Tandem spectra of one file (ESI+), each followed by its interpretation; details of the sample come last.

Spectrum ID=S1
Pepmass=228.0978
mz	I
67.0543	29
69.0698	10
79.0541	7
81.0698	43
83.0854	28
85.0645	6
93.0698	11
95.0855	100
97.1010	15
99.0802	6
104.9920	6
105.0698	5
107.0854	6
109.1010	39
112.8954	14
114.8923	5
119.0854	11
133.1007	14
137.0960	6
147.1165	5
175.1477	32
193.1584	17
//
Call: By mass alone: 137.0960 C9H13O+, 133.1007 C10H13+, 119.0854 C9H11+, 109.1010 C8H13+, 107.0854 C8H11+, 99.0802 C6H11O+, 97.1010 C7H13+, 95.0855 C7H11+, 93.0698 C7H9+, 85.0645 C5H9O+, 83.0854 C6H11+, 81.0698 C6H9+, 79.0541 C6H7+, 69.0698 C5H9+, 67.0543 C5H7+. Tentative formulas, best first: C9H14N3O4+ 0.29. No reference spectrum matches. RT = 0.5 min

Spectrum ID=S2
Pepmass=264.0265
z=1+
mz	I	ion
51.1470	7
53.3605	7
62.4695	6
72.1943	7
84.4657	6
148.0390	20
166.0494	100	C8H8NO3+ (H3PO4 lost)
173.4775	36
173.5730	6
206.6620	7
225.0418	8
//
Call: C8H11NO7P+; most likely C8H10NO7P as [M+H]+. No structure assigned. A better scan would help confirm this. Confidence 0.88. RT = 1.7 min.
Ranked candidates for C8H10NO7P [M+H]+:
8% Cc1ncc(COP(=O)(O)O)c(C(=O)O)c1O
5% O=Cc1c(CO)cnc(COP(=O)(O)O)c1O (in silico)
4% O=Cc1c(COP(=O)(O)O)cnc(CO)c1O
83% something else

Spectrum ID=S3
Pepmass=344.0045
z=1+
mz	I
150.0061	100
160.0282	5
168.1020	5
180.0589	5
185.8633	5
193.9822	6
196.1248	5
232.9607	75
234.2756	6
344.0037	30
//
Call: Tentative formulas, best first: C7H12N3O9P2+ 0.31; C13H8ClN3NaO5+ 0.11. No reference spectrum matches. RT = 1.5 min

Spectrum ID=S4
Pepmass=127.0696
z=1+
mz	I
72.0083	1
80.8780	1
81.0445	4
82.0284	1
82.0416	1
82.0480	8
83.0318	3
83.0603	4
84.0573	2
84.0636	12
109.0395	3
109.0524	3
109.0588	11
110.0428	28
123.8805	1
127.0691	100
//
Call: Ion formula C5H8N3O+; adduct and structure open. The selected precursor is its M+1 isotope peak. RT = 1.1 min

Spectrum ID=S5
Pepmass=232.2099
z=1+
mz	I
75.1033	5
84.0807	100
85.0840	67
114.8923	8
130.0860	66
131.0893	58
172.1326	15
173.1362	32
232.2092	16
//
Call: Ion formula C12H27N2O2+; adduct and structure open. Likely class: Carboxylic acids and derivatives. The selected precursor is its M+1 isotope peak. Confidence 0.96. RT = 2.4 min

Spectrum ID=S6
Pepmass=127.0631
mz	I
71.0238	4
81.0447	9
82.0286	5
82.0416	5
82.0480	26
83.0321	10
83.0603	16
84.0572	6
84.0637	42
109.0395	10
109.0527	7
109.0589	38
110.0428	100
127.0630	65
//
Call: By mass alone: 83.0603 C4H7N2+, 81.0447 C4H5N2+. Formula: undetermined. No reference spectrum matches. RT = 1.1 min

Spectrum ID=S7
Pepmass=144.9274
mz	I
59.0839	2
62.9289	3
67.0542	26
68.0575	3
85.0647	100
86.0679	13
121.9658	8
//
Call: Formula: undetermined. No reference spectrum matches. RT = 2.6 min

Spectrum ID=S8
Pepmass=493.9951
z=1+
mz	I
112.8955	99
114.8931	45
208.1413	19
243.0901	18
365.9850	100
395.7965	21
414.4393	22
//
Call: Likely inorganic or metal-containing ion. Confidence 0.65. RT = 1.5 min

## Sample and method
Mass spectrometer: Thermo Fusion
Material: metabolite standards
Method: positive ion mode
Run type: standard
Data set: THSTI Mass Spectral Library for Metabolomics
